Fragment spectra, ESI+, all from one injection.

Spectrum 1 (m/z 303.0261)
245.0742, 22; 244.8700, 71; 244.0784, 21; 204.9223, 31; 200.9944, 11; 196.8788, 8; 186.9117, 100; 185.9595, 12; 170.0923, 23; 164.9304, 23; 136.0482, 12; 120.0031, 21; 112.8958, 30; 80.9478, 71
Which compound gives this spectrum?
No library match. No formula scored well. tR 15 s.

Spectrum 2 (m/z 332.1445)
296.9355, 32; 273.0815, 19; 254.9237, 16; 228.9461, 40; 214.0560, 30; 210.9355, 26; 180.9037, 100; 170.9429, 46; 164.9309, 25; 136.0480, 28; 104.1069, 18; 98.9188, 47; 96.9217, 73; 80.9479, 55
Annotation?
Composition C13H22N3O7+; not identified further. A better scan would help confirm this. Some main peaks are unassigned, so the spectrum may be mixed. tR 15 s.

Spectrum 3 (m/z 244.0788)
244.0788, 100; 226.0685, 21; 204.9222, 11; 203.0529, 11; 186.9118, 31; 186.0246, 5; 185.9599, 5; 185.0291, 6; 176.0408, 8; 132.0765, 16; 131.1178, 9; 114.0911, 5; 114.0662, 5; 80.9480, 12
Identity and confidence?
Composition C8H15NNaO6+; not identified further. A better scan would help confirm this. tR 17 s.

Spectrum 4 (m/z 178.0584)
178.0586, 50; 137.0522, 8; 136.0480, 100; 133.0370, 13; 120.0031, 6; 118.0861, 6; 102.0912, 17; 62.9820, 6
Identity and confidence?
[M+Na]+ of C6H9N3O2, probably histidine, NC(Cc1c[nH]cn1)C(=O)O. Likely class: Carboxylic acids and derivatives. (p = 0.77). tR 17 s.
Ranked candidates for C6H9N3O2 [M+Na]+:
- histidine, NC(Cc1c[nH]cn1)C(=O)O 0.77
- NC(Cc1cn2n1C2)C(=O)O 0.03
- something else 0.20
Assigned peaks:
- m/z 133.0370 C5H6N2NaO+ (loss of CH3NO)
- m/z 136.0480 C4H7N3NaO+ (loss of C2H2O)
- m/z 178.0586 precursor

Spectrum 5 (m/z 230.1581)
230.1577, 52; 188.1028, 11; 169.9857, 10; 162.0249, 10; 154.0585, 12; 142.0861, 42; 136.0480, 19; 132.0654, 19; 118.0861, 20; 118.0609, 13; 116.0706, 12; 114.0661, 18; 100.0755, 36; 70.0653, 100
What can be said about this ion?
Composition C11H21N2O3+; not identified further. The selected precursor is its M+1 isotope peak. (p = 0.90). tR 17 s.

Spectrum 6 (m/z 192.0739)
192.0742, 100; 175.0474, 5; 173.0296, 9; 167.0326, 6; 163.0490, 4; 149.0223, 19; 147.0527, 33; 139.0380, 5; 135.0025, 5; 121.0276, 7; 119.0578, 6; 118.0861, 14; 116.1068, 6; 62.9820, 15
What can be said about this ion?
Likely formula C7H11N3O2 ([M+Na]+, ion C7H11N3NaO2+). tR 18 s.

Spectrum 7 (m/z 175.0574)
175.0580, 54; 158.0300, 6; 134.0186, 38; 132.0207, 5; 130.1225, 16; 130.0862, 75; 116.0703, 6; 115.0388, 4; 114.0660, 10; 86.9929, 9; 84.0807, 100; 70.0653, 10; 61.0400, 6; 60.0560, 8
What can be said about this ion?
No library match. No formula scored well. Low-mass fragments fit 114.0660 C4H8N3O+, 70.0653 C4H8N+. tR 18 s.

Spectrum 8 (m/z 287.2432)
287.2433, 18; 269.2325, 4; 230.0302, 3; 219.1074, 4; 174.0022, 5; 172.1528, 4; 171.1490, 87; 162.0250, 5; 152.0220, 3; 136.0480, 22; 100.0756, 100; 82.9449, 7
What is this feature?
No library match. Candidate ion formulas, none certain: C14H31N4O2+ (score 0.48, explains 45%). Low-mass fragments fit 100.0756 C5H10NO+. tR 18 s.

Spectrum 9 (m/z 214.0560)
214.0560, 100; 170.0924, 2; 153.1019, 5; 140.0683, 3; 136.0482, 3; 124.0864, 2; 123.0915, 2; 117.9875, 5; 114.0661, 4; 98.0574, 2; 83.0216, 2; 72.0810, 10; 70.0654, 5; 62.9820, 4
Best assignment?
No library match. No formula scored well. Low-mass fragments fit 114.0661 C4H8N3O+. tR 19 s.

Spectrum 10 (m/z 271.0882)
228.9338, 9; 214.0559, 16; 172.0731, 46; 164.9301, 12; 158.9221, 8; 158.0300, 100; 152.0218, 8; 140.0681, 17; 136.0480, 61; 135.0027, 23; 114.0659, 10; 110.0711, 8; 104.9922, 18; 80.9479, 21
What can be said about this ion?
The ion at 136.0480 would be the monomer if this is a proton-bound dimer. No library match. No formula scored well. tR 19 s.

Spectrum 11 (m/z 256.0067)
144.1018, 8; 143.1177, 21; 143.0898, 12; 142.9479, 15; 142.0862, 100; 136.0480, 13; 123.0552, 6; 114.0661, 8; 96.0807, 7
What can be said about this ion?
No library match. No formula scored well. tR 19 s.

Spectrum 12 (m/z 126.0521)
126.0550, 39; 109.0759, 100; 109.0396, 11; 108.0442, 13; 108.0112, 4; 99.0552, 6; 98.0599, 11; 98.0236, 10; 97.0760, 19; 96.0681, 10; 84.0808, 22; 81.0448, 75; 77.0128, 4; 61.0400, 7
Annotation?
Likely formula C6H7NO2 ([M+H]+, ion C6H8NO2+). tR 19 s.

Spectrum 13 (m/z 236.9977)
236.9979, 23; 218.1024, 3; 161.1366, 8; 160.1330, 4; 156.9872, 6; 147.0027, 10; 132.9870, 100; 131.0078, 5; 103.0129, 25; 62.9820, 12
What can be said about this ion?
Reads as inorganic or metal-containing ion. A better scan would help confirm this. (p = 0.78). tR 20 s.

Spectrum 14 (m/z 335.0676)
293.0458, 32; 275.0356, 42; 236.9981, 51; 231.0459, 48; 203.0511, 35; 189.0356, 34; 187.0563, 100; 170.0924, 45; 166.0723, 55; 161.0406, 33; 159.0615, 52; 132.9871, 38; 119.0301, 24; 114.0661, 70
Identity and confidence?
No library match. No formula scored well. Low-mass fragments fit 114.0661 C4H8N3O+. tR 21 s.

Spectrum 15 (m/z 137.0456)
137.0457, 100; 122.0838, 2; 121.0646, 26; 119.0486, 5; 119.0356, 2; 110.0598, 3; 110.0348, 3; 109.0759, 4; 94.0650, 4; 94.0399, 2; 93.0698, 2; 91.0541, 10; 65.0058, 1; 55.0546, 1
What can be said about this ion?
Composition C5H5N4O+; not identified further. tR 22 s.

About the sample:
Organism: Homo sapiens
MS platform: Q Exactive
Study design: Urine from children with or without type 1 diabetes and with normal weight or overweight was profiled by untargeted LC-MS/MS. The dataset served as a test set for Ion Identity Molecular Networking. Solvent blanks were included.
Run details: method: C18 RP-UHPLC, positive mode, Q Exactive; material: urine; clinical group: type 1 diabetes, overweight
Dataset: IIN - Seed Urine Data
Repository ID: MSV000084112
